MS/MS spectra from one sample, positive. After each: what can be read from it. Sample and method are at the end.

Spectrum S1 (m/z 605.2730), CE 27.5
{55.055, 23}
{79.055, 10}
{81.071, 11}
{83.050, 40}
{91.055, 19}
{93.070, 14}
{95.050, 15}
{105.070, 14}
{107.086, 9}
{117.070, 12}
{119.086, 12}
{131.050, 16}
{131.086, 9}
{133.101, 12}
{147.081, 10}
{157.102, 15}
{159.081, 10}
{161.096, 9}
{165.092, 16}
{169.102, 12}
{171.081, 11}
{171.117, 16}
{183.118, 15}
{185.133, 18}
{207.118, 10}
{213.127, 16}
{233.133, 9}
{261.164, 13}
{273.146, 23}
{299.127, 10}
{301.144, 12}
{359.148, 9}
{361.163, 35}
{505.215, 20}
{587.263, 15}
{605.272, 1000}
Losses from the precursor: H2O to 587.263. Small ions: 171.117 C13H15+, 169.102 C13H13+, 165.092 C10H13O2+, 157.102 C12H13+, 133.101 C10H13+, 131.086 C10H11+, 119.086 C9H11+, 117.070 C9H9+, 107.086 C8H11+, 105.070 C8H9+, 95.050 C6H7O+, 93.070 C7H9+, 91.055 C7H7+, 83.050 C5H7O+, 81.071 C6H9+. Possible markers: 91.055 (benzyl or tropylium).

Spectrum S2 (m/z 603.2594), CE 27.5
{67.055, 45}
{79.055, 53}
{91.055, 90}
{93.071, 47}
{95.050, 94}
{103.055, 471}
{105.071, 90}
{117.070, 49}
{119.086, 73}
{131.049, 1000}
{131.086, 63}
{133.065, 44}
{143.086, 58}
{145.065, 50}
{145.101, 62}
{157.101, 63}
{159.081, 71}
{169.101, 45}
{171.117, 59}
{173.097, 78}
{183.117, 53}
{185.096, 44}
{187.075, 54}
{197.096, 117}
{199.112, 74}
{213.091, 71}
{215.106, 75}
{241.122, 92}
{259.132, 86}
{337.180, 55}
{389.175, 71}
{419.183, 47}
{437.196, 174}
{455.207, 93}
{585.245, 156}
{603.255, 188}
Tentative composition C35H39O9+.
Peak formulas, by exact mass: 67.055 = C5H7+ | 79.055 = C6H7+ | 91.055 = C7H7+ | 93.071 = C7H9+ | 95.050 = C6H7O+ | 103.055 = C8H7+ | 105.071 = C8H9+ | 117.070 = C9H9+ | 119.086 = C9H11+ | 131.049 = C9H7O+ | 131.086 = C10H11+ | 133.065 = C9H9O+ | 143.086 = C11H11+ | 145.065 = C10H9O+ | 145.101 = C11H13+ | 157.101 = C12H13+ | 159.081 = C11H11O+ | 169.101 = C13H13+ | 171.117 = C13H15+ | 173.097 = C12H13O+ | 183.117 = C14H15+ | 185.096 = C13H13O+ | 187.075 = C12H11O2+ | 197.096 = C14H13O+ | 199.112 = C14H15O+ | 213.091 = C14H13O2+ | 215.106 = C14H15O2+ | 241.122 = C16H17O2+ | 337.180 = C22H25O3+ | 389.175 = C25H25O4+ | 437.196 = C26H29O6+ | 455.207 = C26H31O7+ | 603.255 = C35H39O9+ precursor

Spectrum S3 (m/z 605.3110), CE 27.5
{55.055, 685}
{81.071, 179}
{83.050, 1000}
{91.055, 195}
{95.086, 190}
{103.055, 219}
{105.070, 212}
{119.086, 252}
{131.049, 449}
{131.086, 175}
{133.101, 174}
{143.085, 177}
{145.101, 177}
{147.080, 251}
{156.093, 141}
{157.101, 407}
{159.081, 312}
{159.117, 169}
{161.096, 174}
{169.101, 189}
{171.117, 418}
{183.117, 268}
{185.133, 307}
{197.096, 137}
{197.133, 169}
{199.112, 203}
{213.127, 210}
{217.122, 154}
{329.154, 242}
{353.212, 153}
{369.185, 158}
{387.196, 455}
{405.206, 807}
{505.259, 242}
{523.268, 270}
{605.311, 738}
Tentative composition C36H45O8+.
Peak formulas, by exact mass: 55.055 = C4H7+ | 81.071 = C6H9+ | 83.050 = C5H7O+ | 91.055 = C7H7+ | 95.086 = C7H11+ | 103.055 = C8H7+ | 105.070 = C8H9+ | 119.086 = C9H11+ | 131.049 = C9H7O+ | 131.086 = C10H11+ | 133.101 = C10H13+ | 143.085 = C11H11+ | 145.101 = C11H13+ | 147.080 = C10H11O+ | 156.093 = C12H12+• | 157.101 = C12H13+ | 159.081 = C11H11O+ | 159.117 = C12H15+ | 161.096 = C11H13O+ | 169.101 = C13H13+ | 171.117 = C13H15+ | 183.117 = C14H15+ | 185.133 = C14H17+ | 197.096 = C14H13O+ | 197.133 = C15H17+ | 199.112 = C14H15O+ | 213.127 = C15H17O+ | 329.154 = C23H21O2+ | 353.212 = C23H29O3+ | 369.185 = C26H25O2+ | 387.196 = C26H27O3+ | 405.206 = C26H29O4+ | 505.259 = C31H37O6+ | 605.311 = C36H45O8+ precursor

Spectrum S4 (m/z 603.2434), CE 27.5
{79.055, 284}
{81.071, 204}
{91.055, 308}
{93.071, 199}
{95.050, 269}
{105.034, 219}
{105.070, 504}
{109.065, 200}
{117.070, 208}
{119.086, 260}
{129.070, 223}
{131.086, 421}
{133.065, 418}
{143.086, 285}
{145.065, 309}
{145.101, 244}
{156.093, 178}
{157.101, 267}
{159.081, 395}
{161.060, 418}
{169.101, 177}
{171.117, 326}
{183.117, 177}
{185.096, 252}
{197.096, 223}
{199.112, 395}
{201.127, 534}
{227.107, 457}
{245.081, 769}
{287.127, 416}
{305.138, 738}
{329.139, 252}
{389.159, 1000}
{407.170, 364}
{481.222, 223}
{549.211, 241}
Tentative composition C31H39O12+.
Peak formulas, by exact mass: 79.055 = C6H7+ | 81.071 = C6H9+ | 91.055 = C7H7+ | 93.071 = C7H9+ | 95.050 = C6H7O+ | 105.034 = C7H5O+ | 105.070 = C8H9+ | 109.065 = C7H9O+ | 117.070 = C9H9+ | 119.086 = C9H11+ | 129.070 = C10H9+ | 131.086 = C10H11+ | 133.065 = C9H9O+ | 143.086 = C11H11+ | 145.065 = C10H9O+ | 145.101 = C11H13+ | 156.093 = C12H12+• | 157.101 = C12H13+ | 159.081 = C11H11O+ | 161.060 = C10H9O2+ | 169.101 = C13H13+ | 171.117 = C13H15+ | 183.117 = C14H15+ | 185.096 = C13H13O+ | 197.096 = C14H13O+ | 199.112 = C14H15O+ | 201.127 = C14H17O+ | 227.107 = C15H15O2+ | 245.081 = C14H13O4+ | 305.138 = C17H21O5+ | 329.139 = C19H21O5+ | 389.159 = C21H25O7+ | 407.170 = C21H27O8+ | 481.222 = C28H33O7+

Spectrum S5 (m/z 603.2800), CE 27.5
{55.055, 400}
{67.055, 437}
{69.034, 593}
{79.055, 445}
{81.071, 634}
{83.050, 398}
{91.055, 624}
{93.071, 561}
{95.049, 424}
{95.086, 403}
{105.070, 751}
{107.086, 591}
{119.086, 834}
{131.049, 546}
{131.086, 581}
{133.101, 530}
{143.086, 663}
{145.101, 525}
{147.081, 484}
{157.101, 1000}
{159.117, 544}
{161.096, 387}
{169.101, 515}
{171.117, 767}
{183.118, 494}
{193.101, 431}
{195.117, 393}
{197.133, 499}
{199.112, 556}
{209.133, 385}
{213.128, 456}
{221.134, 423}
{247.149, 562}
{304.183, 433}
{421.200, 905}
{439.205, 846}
Tentative composition C32H43O11+.
Peak formulas, by exact mass: 55.055 = C4H7+ | 67.055 = C5H7+ | 69.034 = C4H5O+ | 79.055 = C6H7+ | 81.071 = C6H9+ | 83.050 = C5H7O+ | 91.055 = C7H7+ | 93.071 = C7H9+ | 95.049 = C6H7O+ | 95.086 = C7H11+ | 105.070 = C8H9+ | 107.086 = C8H11+ | 119.086 = C9H11+ | 131.049 = C9H7O+ | 131.086 = C10H11+ | 133.101 = C10H13+ | 143.086 = C11H11+ | 145.101 = C11H13+ | 147.081 = C10H11O+ | 157.101 = C12H13+ | 159.117 = C12H15+ | 161.096 = C11H13O+ | 169.101 = C13H13+ | 171.117 = C13H15+ | 183.118 = C14H15+ | 193.101 = C15H13+ | 195.117 = C15H15+ | 197.133 = C15H17+ | 199.112 = C14H15O+ | 209.133 = C16H17+ | 213.128 = C15H17O+ | 221.134 = C17H17+ | 247.149 = C19H19+ | 304.183 = C22H24O+•

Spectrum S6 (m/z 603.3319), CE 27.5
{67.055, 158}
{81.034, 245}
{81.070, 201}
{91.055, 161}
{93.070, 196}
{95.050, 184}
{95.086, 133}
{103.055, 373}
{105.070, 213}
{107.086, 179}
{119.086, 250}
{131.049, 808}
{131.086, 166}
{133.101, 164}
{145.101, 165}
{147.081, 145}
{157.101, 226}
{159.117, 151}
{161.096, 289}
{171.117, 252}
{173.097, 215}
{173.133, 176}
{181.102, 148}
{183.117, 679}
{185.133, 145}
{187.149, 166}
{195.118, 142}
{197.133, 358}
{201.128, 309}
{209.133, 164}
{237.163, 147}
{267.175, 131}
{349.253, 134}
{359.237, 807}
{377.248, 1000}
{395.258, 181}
Formula candidates: C37H47O7+ 0.79. Top candidate: [M+H]+ of C37H46O7. Assuming C37H47O7+: fragment formulas: 395.258 C26H35O3+, 377.248 C26H33O2+, 359.237 C26H31O+, 349.253 C25H33O+, 267.175 C19H23O+, 237.163 C18H21+, 209.133 C16H17+, 201.128 C14H17O+, 197.133 C15H17+, 195.118 C15H15+, 187.149 C14H19+, 185.133 C14H17+, 183.117 C14H15+, 181.102 C14H13+, 173.133 C13H17+, 173.097 C12H13O+, 171.117 C13H15+, 161.096 C11H13O+, 159.117 C12H15+, 157.101 C12H13+, 147.081 C10H11O+, 145.101 C11H13+, 133.101 C10H13+, 131.086 C10H11+, 131.049 C9H7O+, 119.086 C9H11+, 107.086 C8H11+, 105.070 C8H9+, 103.055 C8H7+, 95.086 C7H11+, 95.050 C6H7O+, 93.070 C7H9+, 91.055 C7H7+, 81.070 C6H9+, 81.034 C5H5O+, 67.055 C5H7+.

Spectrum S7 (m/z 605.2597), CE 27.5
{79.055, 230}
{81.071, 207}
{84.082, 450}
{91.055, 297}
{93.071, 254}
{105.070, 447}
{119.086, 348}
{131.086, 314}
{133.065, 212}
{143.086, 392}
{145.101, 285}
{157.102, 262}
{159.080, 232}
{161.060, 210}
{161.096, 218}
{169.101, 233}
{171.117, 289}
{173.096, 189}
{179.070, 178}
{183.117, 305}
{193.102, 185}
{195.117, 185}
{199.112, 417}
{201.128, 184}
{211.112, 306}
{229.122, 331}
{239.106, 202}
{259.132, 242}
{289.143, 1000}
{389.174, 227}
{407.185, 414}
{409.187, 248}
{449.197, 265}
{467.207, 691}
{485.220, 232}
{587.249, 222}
Losses from the precursor: H2O to 587.249. Small ions: 171.117 C13H15+, 169.101 C13H13+, 157.102 C12H13+, 145.101 C11H13+, 143.086 C11H11+, 131.086 C10H11+, 119.086 C9H11+, 105.070 C8H9+, 93.071 C7H9+, 91.055 C7H7+, 84.082 C5H10N+, 81.071 C6H9+, 79.055 C6H7+. Possible markers: 91.055 (benzyl or tropylium), 84.082 (lysine or pipecolate immonium).

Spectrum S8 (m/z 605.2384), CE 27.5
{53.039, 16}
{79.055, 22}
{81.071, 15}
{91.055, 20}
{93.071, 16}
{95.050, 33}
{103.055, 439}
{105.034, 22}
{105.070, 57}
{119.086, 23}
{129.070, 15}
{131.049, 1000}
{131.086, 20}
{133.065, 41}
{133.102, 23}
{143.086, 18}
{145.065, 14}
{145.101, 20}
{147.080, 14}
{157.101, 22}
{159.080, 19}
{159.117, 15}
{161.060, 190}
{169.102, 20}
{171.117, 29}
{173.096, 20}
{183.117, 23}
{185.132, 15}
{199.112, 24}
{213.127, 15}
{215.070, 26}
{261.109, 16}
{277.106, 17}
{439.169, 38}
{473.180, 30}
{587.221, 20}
Tentative composition C34H37O10+.
Peak formulas, by exact mass: 103.055 = C8H7+ | 105.070 = C8H9+ | 131.049 = C9H7O+ | 133.065 = C9H9O+ | 161.060 = C10H9O2+

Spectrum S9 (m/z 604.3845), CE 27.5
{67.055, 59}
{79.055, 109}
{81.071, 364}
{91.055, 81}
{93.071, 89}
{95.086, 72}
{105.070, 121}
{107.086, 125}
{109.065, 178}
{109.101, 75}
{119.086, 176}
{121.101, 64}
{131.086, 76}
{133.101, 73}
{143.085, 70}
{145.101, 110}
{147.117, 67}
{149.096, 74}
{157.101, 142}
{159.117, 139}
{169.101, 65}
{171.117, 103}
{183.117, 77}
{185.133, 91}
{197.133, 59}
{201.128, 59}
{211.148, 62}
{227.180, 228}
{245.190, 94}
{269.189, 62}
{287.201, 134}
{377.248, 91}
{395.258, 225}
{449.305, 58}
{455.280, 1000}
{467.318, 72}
Tentative composition C34H54NO8+.
Peak formulas, by exact mass: 67.055 = C5H7+ | 79.055 = C6H7+ | 81.071 = C6H9+ | 91.055 = C7H7+ | 93.071 = C7H9+ | 95.086 = C7H11+ | 105.070 = C8H9+ | 107.086 = C8H11+ | 109.065 = C7H9O+ | 109.101 = C8H13+ | 119.086 = C9H11+ | 121.101 = C9H13+ | 131.086 = C10H11+ | 133.101 = C10H13+ | 143.085 = C11H11+ | 145.101 = C11H13+ | 147.117 = C11H15+ | 149.096 = C10H13O+ | 157.101 = C12H13+ | 159.117 = C12H15+ | 169.101 = C13H13+ | 171.117 = C13H15+ | 183.117 = C14H15+ | 185.133 = C14H17+ | 197.133 = C15H17+ | 201.128 = C14H17O+ | 211.148 = C16H19+ | 227.180 = C17H23+ | 245.190 = C17H25O+ | 287.201 = C19H27O2+ | 395.258 = C26H35O3+ | 455.280 = C28H39O5+ | 467.318 = C30H43O4+

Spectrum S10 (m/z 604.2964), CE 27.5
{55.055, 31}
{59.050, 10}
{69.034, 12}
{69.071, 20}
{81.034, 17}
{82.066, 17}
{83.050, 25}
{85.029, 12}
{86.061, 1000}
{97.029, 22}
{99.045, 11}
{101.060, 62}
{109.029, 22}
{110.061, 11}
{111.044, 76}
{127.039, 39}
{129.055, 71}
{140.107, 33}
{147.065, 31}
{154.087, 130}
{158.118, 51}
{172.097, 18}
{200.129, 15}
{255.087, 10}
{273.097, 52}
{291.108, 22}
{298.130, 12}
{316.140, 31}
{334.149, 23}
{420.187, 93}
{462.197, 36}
Formula candidates: C28H46NO13+ 0.85. Assuming C28H46NO13+: fragments: 420.187 C18H30NO10+, 273.097 C12H17O7+, 158.118 C8H16NO2+, 154.087 C8H12NO2+, 129.055 C6H9O3+, 111.044 C6H7O2+, 101.060 C5H9O2+.

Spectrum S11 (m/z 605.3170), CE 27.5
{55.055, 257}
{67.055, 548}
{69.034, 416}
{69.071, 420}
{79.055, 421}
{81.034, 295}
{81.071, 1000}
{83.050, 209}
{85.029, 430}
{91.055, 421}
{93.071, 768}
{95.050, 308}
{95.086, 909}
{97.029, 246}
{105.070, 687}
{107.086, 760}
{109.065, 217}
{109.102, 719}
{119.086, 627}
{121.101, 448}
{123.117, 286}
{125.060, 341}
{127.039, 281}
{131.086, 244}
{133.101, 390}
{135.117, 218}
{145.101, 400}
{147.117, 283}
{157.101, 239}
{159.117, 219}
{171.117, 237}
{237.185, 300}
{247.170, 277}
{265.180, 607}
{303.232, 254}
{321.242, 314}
Tentative composition C29H49O13+.
Peak formulas, by exact mass: 55.055 = C4H7+ | 67.055 = C5H7+ | 69.034 = C4H5O+ | 69.071 = C5H9+ | 79.055 = C6H7+ | 81.034 = C5H5O+ | 81.071 = C6H9+ | 83.050 = C5H7O+ | 85.029 = C4H5O2+ | 91.055 = C7H7+ | 93.071 = C7H9+ | 95.050 = C6H7O+ | 95.086 = C7H11+ | 97.029 = C5H5O2+ | 105.070 = C8H9+ | 107.086 = C8H11+ | 109.065 = C7H9O+ | 109.102 = C8H13+ | 119.086 = C9H11+ | 121.101 = C9H13+ | 123.117 = C9H15+ | 125.060 = C7H9O2+ | 127.039 = C6H7O3+ | 131.086 = C10H11+ | 133.101 = C10H13+ | 135.117 = C10H15+ | 145.101 = C11H13+ | 147.117 = C11H15+ | 157.101 = C12H13+ | 159.117 = C12H15+ | 171.117 = C13H15+ | 237.185 = C15H25O2+ | 247.170 = C16H23O2+ | 265.180 = C16H25O3+ | 303.232 = C20H31O2+

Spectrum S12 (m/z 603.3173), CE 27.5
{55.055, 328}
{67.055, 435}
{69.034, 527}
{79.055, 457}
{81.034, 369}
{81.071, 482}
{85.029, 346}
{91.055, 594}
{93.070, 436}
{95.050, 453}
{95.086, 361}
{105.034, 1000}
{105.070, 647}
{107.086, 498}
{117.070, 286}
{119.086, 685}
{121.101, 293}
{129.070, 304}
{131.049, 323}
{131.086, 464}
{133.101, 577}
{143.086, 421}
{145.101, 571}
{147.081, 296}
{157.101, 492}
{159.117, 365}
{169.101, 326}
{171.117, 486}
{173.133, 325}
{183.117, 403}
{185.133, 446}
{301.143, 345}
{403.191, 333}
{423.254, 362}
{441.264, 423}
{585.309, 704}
Formula candidates: C33H47O10+ 0.79; C34H43N4O6+ 0.13. Top candidate: [M+H]+ of C33H46O10. Assuming C33H47O10+: fragment formulas: 585.309 C33H45O9+, 441.264 C27H37O5+, 423.254 C27H35O4+, 185.133 C14H17+, 183.117 C14H15+, 173.133 C13H17+, 171.117 C13H15+, 169.101 C13H13+, 159.117 C12H15+, 157.101 C12H13+, 147.081 C10H11O+, 145.101 C11H13+, 143.086 C11H11+, 133.101 C10H13+, 131.086 C10H11+, 131.049 C9H7O+, 129.070 C10H9+, 121.101 C9H13+, 119.086 C9H11+, 117.070 C9H9+, 107.086 C8H11+, 105.070 C8H9+, 105.034 C7H5O+, 95.086 C7H11+, 95.050 C6H7O+, 93.070 C7H9+, 91.055 C7H7+, 85.029 C4H5O2+, 81.071 C6H9+, 81.034 C5H5O+, 79.055 C6H7+, 69.034 C4H5O+, 67.055 C5H7+, 55.055 C4H7+. Losses from the precursor: H2O to 585.309, C6H10O5 to 441.264, C6H12O6 to 423.254.

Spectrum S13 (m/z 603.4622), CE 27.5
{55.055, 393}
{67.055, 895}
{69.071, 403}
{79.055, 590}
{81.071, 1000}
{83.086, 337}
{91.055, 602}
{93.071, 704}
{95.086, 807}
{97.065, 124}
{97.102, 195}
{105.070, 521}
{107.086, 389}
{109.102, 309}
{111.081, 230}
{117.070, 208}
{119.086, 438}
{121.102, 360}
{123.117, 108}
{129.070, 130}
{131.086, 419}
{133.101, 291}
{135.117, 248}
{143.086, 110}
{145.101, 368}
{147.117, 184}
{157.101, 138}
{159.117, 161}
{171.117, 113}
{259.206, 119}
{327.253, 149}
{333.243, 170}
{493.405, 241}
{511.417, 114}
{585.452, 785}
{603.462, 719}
Tentative composition C37H63O6+.
Peak formulas, by exact mass: 55.055 = C4H7+ | 67.055 = C5H7+ | 69.071 = C5H9+ | 79.055 = C6H7+ | 81.071 = C6H9+ | 83.086 = C6H11+ | 91.055 = C7H7+ | 93.071 = C7H9+ | 95.086 = C7H11+ | 97.065 = C6H9O+ | 97.102 = C7H13+ | 105.070 = C8H9+ | 107.086 = C8H11+ | 109.102 = C8H13+ | 111.081 = C7H11O+ | 117.070 = C9H9+ | 119.086 = C9H11+ | 121.102 = C9H13+ | 123.117 = C9H15+ | 129.070 = C10H9+ | 131.086 = C10H11+ | 133.101 = C10H13+ | 135.117 = C10H15+ | 143.086 = C11H11+ | 145.101 = C11H13+ | 147.117 = C11H15+ | 157.101 = C12H13+ | 159.117 = C12H15+ | 171.117 = C13H15+ | 259.206 = C18H27O+ | 327.253 = C19H35O4+ | 333.243 = C21H33O3+ | 493.405 = C34H53O2+ | 511.417 = C34H55O3+ | 585.452 = C37H61O5+ | 603.462 = C37H63O6+ precursor

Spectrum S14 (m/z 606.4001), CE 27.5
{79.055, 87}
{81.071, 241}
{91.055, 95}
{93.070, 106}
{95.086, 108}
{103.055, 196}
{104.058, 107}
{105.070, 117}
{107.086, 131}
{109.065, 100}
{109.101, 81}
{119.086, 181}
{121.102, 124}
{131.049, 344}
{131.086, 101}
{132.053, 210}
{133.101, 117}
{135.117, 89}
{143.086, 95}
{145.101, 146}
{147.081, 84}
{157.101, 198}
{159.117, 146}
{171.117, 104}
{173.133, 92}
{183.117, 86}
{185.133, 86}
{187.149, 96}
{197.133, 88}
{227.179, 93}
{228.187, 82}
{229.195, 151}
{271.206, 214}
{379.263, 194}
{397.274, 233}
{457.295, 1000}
Tentative composition C34H56NO8+.
Peak formulas, by exact mass: 79.055 = C6H7+ | 81.071 = C6H9+ | 91.055 = C7H7+ | 93.070 = C7H9+ | 95.086 = C7H11+ | 103.055 = C8H7+ | 105.070 = C8H9+ | 107.086 = C8H11+ | 109.065 = C7H9O+ | 109.101 = C8H13+ | 119.086 = C9H11+ | 121.102 = C9H13+ | 131.049 = C9H7O+ | 131.086 = C10H11+ | 133.101 = C10H13+ | 135.117 = C10H15+ | 143.086 = C11H11+ | 145.101 = C11H13+ | 147.081 = C10H11O+ | 157.101 = C12H13+ | 159.117 = C12H15+ | 171.117 = C13H15+ | 173.133 = C13H17+ | 183.117 = C14H15+ | 185.133 = C14H17+ | 187.149 = C14H19+ | 197.133 = C15H17+ | 229.195 = C17H25+ | 271.206 = C19H27O+ | 397.274 = C26H37O3+ | 457.295 = C28H41O5+

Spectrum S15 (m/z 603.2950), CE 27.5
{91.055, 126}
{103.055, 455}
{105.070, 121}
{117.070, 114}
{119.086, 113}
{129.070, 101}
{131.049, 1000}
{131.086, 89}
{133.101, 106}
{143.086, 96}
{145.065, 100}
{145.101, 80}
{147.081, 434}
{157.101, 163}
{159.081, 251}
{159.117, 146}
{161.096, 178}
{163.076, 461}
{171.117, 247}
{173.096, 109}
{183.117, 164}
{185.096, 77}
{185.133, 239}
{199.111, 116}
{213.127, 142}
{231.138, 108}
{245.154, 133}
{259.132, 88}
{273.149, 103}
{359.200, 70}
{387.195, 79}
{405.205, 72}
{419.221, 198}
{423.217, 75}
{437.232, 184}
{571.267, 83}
Tentatively Ohchinin, COC(=O)CC1C2(C)C3=C(C)C(c4ccoc4)CC3OC2C2OCC3(C)C(O)CC(OC(=O)C=Cc4ccccc4)C1(C)C23 or a related isomer (C36H42O8, [M+H]+).
Candidates for C36H42O8 [M+H]+, with the chance of each: Ohchinin, COC(=O)CC1C2(C)C3=C(C)C(c4ccoc4)CC3OC2C2OCC3(C)C(O)CC(OC(=O)C=Cc4ccccc4)C1(C)C23 (0.35) | none of these (0.65)
Peak formulas, by exact mass: 91.055 = C7H7+ | 103.055 = C8H7+ | 105.070 = C8H9+ | 117.070 = C9H9+ | 119.086 = C9H11+ | 129.070 = C10H9+ | 131.049 = C9H7O+ | 131.086 = C10H11+ | 133.101 = C10H13+ | 143.086 = C11H11+ | 145.065 = C10H9O+ | 145.101 = C11H13+ | 147.081 = C10H11O+ | 157.101 = C12H13+ | 159.081 = C11H11O+ | 159.117 = C12H15+ | 161.096 = C11H13O+ | 163.076 = C10H11O2+ | 171.117 = C13H15+ | 173.096 = C12H13O+ | 183.117 = C14H15+ | 185.096 = C13H13O+ | 185.133 = C14H17+ | 199.111 = C14H15O+ | 213.127 = C15H17O+ | 231.138 = C15H19O2+ | 245.154 = C16H21O2+ | 273.149 = C17H21O3+ | 387.195 = C26H27O3+ | 423.217 = C26H31O5+ | 437.232 = C27H33O5+

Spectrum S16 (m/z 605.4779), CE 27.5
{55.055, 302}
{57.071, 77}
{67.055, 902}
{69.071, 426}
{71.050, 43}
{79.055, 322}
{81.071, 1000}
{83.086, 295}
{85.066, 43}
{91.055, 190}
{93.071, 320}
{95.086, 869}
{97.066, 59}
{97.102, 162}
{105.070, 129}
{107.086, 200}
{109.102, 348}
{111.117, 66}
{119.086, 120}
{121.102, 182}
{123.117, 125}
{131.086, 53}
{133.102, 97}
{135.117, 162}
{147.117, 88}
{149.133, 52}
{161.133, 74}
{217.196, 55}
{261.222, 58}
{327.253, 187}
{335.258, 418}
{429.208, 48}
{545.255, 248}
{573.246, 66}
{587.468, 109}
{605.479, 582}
Tentative composition C37H65O6+.
Peak formulas, by exact mass: 55.055 = C4H7+ | 57.071 = C4H9+ | 67.055 = C5H7+ | 69.071 = C5H9+ | 71.050 = C4H7O+ | 79.055 = C6H7+ | 81.071 = C6H9+ | 83.086 = C6H11+ | 85.066 = C5H9O+ | 91.055 = C7H7+ | 93.071 = C7H9+ | 95.086 = C7H11+ | 97.066 = C6H9O+ | 97.102 = C7H13+ | 105.070 = C8H9+ | 107.086 = C8H11+ | 109.102 = C8H13+ | 111.117 = C8H15+ | 119.086 = C9H11+ | 121.102 = C9H13+ | 123.117 = C9H15+ | 131.086 = C10H11+ | 133.102 = C10H13+ | 135.117 = C10H15+ | 147.117 = C11H15+ | 149.133 = C11H17+ | 161.133 = C12H17+ | 217.196 = C16H25+ | 261.222 = C18H29O+ | 327.253 = C19H35O4+ | 335.258 = C21H35O3+ | 587.468 = C37H63O5+ | 605.479 = C37H65O6+ precursor

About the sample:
Study organism: Melia azedarach
Mass spectrometer: Q Exactive
Title: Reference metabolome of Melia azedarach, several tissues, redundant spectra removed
